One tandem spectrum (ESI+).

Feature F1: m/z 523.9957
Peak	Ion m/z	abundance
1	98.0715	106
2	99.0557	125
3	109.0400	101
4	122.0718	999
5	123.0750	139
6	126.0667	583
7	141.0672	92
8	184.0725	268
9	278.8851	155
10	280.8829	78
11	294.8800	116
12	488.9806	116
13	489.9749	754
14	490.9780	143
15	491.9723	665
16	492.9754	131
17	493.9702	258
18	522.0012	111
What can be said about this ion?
Neutral losses: CH4O to 491.9723. Small ions: 109.0400 C5H5N2O+, 99.0557 C4H7N2O+, 98.0715 C4H8N3+. RT = 6.4 min

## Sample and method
Sample origin: Verongula (sponge)
Study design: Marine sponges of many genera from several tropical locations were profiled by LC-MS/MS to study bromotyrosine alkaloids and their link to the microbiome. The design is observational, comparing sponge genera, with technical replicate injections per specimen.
Material: frozen sponge tissue
Method: C18 reversed phase, positive ESI, Bruker ImpactII Qq-TOF
Setting: Florida Keys
Extract: dichloromethane-methanol (1:1)
Dataset: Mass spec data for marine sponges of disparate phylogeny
Tags: Marine sponge, Natural products
